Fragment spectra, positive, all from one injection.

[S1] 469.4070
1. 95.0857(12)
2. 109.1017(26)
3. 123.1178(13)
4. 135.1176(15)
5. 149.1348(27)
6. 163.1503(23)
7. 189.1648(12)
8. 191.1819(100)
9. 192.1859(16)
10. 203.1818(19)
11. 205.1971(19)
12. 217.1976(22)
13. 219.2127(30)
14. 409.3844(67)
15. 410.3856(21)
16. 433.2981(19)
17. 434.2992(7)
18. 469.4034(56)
Ion formula probably C32H53O2+. This scan alone may not settle the call. RT 1160 s.

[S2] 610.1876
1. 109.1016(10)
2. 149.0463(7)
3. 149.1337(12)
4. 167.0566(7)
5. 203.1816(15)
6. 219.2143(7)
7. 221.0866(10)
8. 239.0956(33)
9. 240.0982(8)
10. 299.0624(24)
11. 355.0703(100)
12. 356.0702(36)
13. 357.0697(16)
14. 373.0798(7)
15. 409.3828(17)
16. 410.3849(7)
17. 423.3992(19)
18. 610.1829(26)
Reads as siloxane background ion. This scan alone may not settle the call. RT 1165 s.

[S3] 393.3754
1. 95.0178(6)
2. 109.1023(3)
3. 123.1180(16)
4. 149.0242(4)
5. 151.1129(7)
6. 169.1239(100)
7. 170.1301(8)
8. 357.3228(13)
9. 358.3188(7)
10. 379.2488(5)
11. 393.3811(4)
Likely formula C26H48O2 ([M+H]+, ion C26H49O2+). Class: Fatty Acyls. RT 1159 s.
Fragment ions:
- m/z 123.1180 C9H15+
- m/z 151.1129 C10H15O+
- m/z 169.1239 C10H17O2+

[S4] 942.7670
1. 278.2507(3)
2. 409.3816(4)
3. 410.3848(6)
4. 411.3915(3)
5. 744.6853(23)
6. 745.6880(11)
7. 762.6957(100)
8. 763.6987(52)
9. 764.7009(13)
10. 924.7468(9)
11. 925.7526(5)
Tentatively the lipid HexCer 48:2;O5 (C54H103NO11, [M+H]+). RT 1166 s.
Fragment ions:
- m/z 409.3816 C30H49+
- m/z 744.6853 C48H90NO4+ loss of C6H14O7
- m/z 762.6957 C48H92NO5+ loss of C6H12O6
- m/z 763.6987 C52H91O3+ loss of C2H13NO8
- m/z 924.7468 C54H102NO10+ loss of H2O

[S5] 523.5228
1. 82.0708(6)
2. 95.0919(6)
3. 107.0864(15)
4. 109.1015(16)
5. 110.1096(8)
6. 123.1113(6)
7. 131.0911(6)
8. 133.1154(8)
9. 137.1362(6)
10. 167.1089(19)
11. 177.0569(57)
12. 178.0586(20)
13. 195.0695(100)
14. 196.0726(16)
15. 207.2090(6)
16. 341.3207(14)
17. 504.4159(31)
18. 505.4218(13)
Ion formula probably C33H67N2O2+. This ion alone may not settle the call. RT 1158 s.

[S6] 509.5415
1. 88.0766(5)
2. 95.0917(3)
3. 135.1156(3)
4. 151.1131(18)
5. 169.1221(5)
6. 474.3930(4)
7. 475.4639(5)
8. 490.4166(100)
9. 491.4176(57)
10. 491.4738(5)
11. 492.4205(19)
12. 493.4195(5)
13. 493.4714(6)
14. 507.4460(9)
By mass alone: 151.1131 C10H15O+, 88.0766 C4H10NO+. Formula: undetermined. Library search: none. RT 1173 s.

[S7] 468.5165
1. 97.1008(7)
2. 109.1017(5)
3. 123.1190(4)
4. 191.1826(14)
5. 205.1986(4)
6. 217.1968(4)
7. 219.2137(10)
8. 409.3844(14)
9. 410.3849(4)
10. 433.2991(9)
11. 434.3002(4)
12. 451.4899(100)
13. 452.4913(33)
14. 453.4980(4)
Likely formula C31H62O ([M+NH4]+, ion C31H66NO+). This scan alone may not settle the call. RT 1190 s.
Fragment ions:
- m/z 97.1008 C7H13+
- m/z 109.1017 C8H13+
- m/z 451.4899 C31H63O+ loss of NH3

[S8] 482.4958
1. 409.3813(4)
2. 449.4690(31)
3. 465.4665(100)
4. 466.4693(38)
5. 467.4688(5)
Likely formula C31H60O2 ([M+NH4]+, ion C31H64NO2+). RT 1153 s.
Chance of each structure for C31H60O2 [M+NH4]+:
- 12,14-Hentriacontanedione, CCCCCCCCCCCCCCCCCC(=O)CC(=O)CCCCCCCCCCC: 8%
- hentriacontane-2,20-dione, CCCCCCCCCCCC(=O)CCCCCCCCCCCCCCCCCC(C)=O: 5%
- hentriacontane-2,18-dione, CCCCCCCCCCCCCC(=O)CCCCCCCCCCCCCCCC(C)=O: 3%
- other: 84%
Fragment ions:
- m/z 465.4665 C31H61O2+ loss of NH3

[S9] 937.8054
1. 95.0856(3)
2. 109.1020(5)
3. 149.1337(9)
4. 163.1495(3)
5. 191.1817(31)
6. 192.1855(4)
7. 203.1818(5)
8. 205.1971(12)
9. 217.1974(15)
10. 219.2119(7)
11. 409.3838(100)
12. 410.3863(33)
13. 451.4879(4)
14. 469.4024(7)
Ion formula probably C64H105O4+. RT 1170 s.
Chance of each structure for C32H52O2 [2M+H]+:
- CC(=O)OC1CCC2(C)C(CCC3(C)C2CC=C2C4C(C)C(C)CCC4(C)CCC23C)C1(C)C: 9%
- beta-amyrin acetate, CC(=O)OC1CCC2(C)C(CCC3(C)C2CC=C2C4CC(C)(C)CCC4(C)CCC23C)C1(C)C: 6%
- other: 85%
Fragment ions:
- m/z 109.1020 C8H13+
- m/z 149.1337 C11H17+
- m/z 219.2119 C16H27+
- m/z 409.3838 C30H49+
- m/z 451.4879 C31H63O+
- m/z 469.4024 C32H53O2+

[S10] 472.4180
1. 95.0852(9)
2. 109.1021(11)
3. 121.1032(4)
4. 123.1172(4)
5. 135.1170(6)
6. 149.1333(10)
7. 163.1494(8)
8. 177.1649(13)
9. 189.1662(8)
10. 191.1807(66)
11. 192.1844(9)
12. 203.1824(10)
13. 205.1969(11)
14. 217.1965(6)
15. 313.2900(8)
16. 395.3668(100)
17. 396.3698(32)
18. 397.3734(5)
Likely formula C31H50O2 ([M+NH4]+, ion C31H54NO2+). This scan alone may not settle the call. RT 1152 s.
Fragment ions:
- m/z 95.0852 C7H11+
- m/z 109.1021 C8H13+
- m/z 135.1170 C10H15+
- m/z 149.1333 C11H17+
- m/z 163.1494 C12H19+
- m/z 177.1649 C13H21+
- m/z 191.1807 C14H23+
- m/z 205.1969 C15H25+
- m/z 217.1965 C16H25+
- m/z 313.2900 C23H37+ loss of C8H17NO2
- m/z 395.3668 C29H47+ loss of C2H7NO2

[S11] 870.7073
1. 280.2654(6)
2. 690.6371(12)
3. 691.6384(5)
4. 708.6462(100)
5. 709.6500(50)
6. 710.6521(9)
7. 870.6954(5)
Likely formula C50H95NO10 ([M+H]+, ion C50H96NO10+). RT 1154 s.
Fragment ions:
- m/z 280.2654 C18H34NO+
- m/z 690.6371 C44H84NO4+ loss of C6H12O6
- m/z 708.6462 C44H86NO5+ loss of C6H10O5
- m/z 870.6954 precursor

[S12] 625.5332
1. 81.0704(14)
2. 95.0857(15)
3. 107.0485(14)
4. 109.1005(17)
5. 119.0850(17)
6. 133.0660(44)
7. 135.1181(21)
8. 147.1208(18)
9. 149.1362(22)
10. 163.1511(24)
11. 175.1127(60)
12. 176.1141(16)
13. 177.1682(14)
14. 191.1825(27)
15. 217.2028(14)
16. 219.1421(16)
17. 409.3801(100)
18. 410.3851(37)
Ion formula probably C40H69N2O3+. This ion alone may not settle the call. RT 1172 s.
Fragment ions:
- m/z 81.0704 C6H9+
- m/z 95.0857 C7H11+
- m/z 107.0485 C7H7O+
- m/z 109.1005 C8H13+
- m/z 119.0850 C9H11+
- m/z 133.0660 C9H9O+
- m/z 135.1181 C10H15+
- m/z 175.1127 C12H15O+

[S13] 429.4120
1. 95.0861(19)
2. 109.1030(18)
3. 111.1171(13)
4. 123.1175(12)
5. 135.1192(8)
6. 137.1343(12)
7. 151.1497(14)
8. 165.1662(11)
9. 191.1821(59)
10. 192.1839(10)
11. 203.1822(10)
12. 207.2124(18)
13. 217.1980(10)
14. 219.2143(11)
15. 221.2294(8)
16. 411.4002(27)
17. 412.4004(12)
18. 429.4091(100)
Mass differences fit H2O to 411.4002. By mass alone: 151.1497 C11H19+, 123.1175 C9H15+, 111.1171 C8H15+, 95.0861 C7H11+. Formula: undetermined. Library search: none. RT 1160 s.

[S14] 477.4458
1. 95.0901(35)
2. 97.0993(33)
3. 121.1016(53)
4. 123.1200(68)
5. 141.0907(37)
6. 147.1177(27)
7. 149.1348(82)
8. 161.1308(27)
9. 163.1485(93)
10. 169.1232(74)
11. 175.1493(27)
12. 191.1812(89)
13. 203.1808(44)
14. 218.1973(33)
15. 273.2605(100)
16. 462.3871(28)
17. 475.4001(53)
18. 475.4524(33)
By mass alone: 163.1485 C12H19+, 121.1016 C9H13+, 97.0993 C7H13+. Formula: undetermined. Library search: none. RT 1182 s.

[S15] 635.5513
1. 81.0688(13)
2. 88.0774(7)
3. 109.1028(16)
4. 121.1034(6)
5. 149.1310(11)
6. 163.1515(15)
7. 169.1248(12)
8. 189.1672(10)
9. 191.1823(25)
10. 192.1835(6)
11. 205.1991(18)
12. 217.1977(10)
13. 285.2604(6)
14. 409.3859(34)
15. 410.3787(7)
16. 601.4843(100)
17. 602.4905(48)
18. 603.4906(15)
Ion formula probably C40H73O5+. The selected precursor is its M+2 isotope peak. RT 1188 s.

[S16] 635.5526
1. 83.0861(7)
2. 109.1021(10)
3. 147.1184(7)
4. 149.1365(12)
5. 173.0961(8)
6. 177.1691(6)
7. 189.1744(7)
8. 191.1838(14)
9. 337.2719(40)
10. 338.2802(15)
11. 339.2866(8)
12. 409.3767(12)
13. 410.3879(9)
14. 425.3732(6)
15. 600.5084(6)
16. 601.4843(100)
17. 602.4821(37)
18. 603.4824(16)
By mass alone: 109.1021 C8H13+, 83.0861 C6H11+. Formula: undetermined. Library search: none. RT 1156 s.

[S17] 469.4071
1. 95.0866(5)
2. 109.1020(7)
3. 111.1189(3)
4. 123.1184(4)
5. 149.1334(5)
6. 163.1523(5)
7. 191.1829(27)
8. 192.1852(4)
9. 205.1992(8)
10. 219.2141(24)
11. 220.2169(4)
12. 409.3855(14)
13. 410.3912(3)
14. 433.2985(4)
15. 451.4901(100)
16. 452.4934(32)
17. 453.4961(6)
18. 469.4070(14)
Likely formula C32H52O2 ([M+H]+, ion C32H53O2+). Some main peaks are unassigned, so the spectrum may be mixed. RT 1186 s.

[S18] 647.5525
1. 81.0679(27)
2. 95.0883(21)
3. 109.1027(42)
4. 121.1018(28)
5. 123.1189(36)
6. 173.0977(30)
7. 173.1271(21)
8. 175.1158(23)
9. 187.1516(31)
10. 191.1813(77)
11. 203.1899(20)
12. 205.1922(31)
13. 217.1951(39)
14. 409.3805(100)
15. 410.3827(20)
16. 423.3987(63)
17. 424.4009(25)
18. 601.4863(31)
By mass alone: 121.1018 C9H13+, 109.1027 C8H13+. Formula: undetermined. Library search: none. RT 1158 s.

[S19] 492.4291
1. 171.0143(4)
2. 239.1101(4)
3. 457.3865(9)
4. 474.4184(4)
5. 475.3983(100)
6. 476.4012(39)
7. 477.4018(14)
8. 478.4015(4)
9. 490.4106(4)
Mass differences fit NH3 to 475.3983. Ranked ion formulas (unconfirmed): C27H58NO6+, score 0.46. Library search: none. RT 1154 s.

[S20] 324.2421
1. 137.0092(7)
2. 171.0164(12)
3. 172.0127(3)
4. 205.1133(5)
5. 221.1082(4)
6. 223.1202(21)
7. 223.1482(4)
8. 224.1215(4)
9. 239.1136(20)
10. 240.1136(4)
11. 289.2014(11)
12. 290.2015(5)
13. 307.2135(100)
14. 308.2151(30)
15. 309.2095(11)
Mass differences fit NH3 to 307.2135. Ranked ion formulas (unconfirmed): C21H30N3+, score 0.87. Top candidate: [M+H]+ of C21H29N3. If C21H30N3+: main product ions: 307.2135 C21H27N2+, 223.1482 C17H19+, 223.1202 C15H15N2+. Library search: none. RT 1158 s.

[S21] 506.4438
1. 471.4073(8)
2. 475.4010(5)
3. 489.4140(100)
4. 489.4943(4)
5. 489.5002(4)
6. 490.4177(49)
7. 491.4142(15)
Mass differences fit NH3 to 489.4140. Ranked ion formulas (unconfirmed): C28H60NO6+, score 0.79. Top candidate: [M+NH4]+ of C28H56O6. If C28H60NO6+: fragment formulas: 489.4140 C28H57O6+, 475.4010 C27H55O6+, 471.4073 C28H55O5+. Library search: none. RT 1164 s.

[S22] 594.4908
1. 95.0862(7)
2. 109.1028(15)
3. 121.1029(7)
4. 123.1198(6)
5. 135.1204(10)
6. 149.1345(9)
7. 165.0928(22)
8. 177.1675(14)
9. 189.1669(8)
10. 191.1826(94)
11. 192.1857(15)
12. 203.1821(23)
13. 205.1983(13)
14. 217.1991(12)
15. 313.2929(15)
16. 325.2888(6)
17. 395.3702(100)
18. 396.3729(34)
By mass alone: 109.1028 C8H13+, 95.0862 C7H11+. Formula: undetermined. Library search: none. RT 1187 s.

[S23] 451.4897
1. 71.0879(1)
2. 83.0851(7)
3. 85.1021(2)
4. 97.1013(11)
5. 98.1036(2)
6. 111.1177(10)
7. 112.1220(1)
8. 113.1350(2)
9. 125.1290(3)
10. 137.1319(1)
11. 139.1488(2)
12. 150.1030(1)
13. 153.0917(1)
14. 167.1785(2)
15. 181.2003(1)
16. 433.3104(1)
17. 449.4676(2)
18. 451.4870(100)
Ion formula probably C31H63O+. This ion alone may not settle the call. RT 1178 s.
Fragment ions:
- m/z 83.0851 C6H11+
- m/z 85.1021 C6H13+
- m/z 97.1013 C7H13+
- m/z 111.1177 C8H15+
- m/z 137.1319 C10H17+
- m/z 139.1488 C10H19+
- m/z 167.1785 C12H23+
- m/z 451.4870 precursor

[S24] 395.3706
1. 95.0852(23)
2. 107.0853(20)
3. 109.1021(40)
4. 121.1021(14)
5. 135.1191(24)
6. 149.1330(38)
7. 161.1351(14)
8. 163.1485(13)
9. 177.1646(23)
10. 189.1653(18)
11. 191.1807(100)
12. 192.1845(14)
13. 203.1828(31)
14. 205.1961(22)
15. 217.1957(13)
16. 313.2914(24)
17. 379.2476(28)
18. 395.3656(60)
Ion formula probably C29H47+. RT 1153 s.
Fragment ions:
- m/z 95.0852 C7H11+
- m/z 107.0853 C8H11+
- m/z 109.1021 C8H13+
- m/z 121.1021 C9H13+
- m/z 149.1330 C11H17+
- m/z 163.1485 C12H19+
- m/z 177.1646 C13H21+
- m/z 189.1653 C14H21+
- m/z 191.1807 C14H23+
- m/z 205.1961 C15H25+ loss of C14H22
- m/z 217.1957 C16H25+ loss of C13H22
- m/z 313.2914 C23H37+ loss of C6H10
- m/z 395.3656 precursor

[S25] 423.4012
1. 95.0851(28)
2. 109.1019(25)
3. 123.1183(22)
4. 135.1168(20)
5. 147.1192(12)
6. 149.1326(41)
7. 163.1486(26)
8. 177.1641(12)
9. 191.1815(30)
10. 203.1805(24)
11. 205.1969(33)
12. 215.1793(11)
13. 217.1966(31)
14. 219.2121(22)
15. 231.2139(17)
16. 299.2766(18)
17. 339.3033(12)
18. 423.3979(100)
Ion formula probably C31H51+. RT 1155 s.
Fragment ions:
- m/z 95.0851 C7H11+
- m/z 109.1019 C8H13+
- m/z 123.1183 C9H15+
- m/z 135.1168 C10H15+
- m/z 149.1326 C11H17+
- m/z 163.1486 C12H19+
- m/z 177.1641 C13H21+
- m/z 203.1805 C15H23+
- m/z 205.1969 C15H25+
- m/z 215.1793 C16H23+
- m/z 217.1966 C16H25+
- m/z 219.2121 C16H27+
- m/z 339.3033 C25H39+ loss of C6H12
- m/z 423.3979 precursor

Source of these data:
Mass spectrometer: Maxis II q-TOF
Preparation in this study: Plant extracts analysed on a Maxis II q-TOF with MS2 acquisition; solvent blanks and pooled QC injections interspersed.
Run type: pooled QC
Study: Various plant parts
MassIVE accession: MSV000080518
